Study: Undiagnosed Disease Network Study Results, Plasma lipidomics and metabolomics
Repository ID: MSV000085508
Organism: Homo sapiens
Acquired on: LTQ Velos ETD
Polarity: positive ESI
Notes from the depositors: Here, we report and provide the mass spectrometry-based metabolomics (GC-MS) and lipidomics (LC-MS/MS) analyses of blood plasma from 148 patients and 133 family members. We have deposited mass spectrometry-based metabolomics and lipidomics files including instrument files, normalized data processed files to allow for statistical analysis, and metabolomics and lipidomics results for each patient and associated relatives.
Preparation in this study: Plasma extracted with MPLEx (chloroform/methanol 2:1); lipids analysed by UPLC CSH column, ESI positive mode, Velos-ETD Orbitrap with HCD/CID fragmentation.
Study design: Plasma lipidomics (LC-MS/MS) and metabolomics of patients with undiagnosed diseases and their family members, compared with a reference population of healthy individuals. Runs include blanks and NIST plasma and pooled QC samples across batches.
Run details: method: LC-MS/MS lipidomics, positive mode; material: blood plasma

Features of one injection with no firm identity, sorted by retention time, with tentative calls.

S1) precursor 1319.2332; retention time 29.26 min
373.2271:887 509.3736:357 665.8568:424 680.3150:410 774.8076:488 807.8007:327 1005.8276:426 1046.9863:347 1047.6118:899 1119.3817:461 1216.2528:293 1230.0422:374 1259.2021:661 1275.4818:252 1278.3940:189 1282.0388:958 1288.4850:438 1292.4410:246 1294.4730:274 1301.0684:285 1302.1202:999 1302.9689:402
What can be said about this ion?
Tentative composition C90H160NO4+. This ion alone may not settle the call. Much of the strong signal is not assigned to this ion.

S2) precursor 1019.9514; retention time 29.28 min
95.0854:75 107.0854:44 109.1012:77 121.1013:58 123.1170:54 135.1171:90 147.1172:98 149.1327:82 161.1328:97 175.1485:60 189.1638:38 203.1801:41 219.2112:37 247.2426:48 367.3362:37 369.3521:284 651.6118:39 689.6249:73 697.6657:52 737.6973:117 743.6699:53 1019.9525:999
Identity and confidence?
[M+H]+ of C72H122O2; a weak lead is CC(C)CCCC(C)C1CCC2C3CC=C4CC(CCCCCCCCC=CCCCCCCCC(=O)OC5CCC6(C)C(=CCC7C6CCC6(C)C(C(C)CCCC(C)C)CCC76)C5)CCC4(C)C3CCC12C or something close to it. A better scan would help confirm this.
Possible structures for C72H122O2 [M+H]+ (probability): 0.64 CC(C)CCCC(C)C1CCC2C3CC=C4CC(CCCCCCCCC=CCCCCCCCC(=O)OC5CCC6(C)C(=CCC7C6CCC6(C)C(C(C)CCCC(C)C)CCC76)C5)CCC4(C)C3CCC12C | 0.36 something else
Fragment ions: 1019.9525: precursor | 743.6699: C52H87O2+ | 737.6973: C54H89+ | 697.6657: C51H85+ | 689.6249: C48H81O2+ | 369.3521: C27H45+ | 367.3362: C27H43+ | 247.2426: C18H31+ | 219.2112: C16H27+ | 203.1801: C15H23+ | 189.1638: C14H21+ | 175.1485: C13H19+ | 161.1328: C12H17+ | 149.1327: C11H17+ | 147.1172: C11H15+ | 135.1171: C10H15+ | 123.1170: C9H15+ | 121.1013: C9H13+ | 109.1012: C8H13+ | 107.0854: C8H11+ | 95.0854: C7H11+

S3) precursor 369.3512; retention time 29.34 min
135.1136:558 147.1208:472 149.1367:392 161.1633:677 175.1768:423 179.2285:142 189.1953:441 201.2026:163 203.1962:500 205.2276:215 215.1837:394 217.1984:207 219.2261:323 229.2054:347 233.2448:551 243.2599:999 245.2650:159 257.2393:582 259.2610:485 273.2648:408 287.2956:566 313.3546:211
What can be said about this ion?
Tentative composition C27H45+. A better scan would help confirm this. Much of the strong signal is not assigned to this ion.

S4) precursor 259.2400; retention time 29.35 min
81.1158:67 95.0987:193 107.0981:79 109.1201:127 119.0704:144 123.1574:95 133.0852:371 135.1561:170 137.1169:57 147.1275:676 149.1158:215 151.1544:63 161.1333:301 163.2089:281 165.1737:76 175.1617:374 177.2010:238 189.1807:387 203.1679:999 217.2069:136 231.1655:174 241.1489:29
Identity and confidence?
Not annotated.

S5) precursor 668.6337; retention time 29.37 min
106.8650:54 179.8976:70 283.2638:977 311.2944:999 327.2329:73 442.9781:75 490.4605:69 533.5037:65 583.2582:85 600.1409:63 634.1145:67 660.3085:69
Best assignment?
A weak lead: CE 18:1, C45H78O2, [M+NH4]+.
Fragment ions: 490.4605: C32H60NO2+ | 327.2329: C22H31O2+ | 311.2944: C20H39O2+ | 283.2638: C18H35O2+

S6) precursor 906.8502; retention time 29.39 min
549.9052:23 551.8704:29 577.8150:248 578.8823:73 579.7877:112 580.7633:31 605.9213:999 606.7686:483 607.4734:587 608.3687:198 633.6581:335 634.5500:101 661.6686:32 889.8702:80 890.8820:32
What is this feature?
Tentative composition C57H112NO6+. Much of the strong signal is not assigned to this ion.

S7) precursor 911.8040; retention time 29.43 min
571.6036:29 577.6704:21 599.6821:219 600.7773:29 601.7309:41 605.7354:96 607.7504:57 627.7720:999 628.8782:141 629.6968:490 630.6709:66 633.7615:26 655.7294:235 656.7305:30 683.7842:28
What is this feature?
The ion is C57H108NaO6+. A better scan would help confirm this.

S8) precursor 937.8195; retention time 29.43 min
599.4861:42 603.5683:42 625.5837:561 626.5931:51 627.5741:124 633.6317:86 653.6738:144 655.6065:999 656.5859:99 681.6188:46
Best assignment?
The ion is C59H110NaO6+. A better scan would help confirm this.
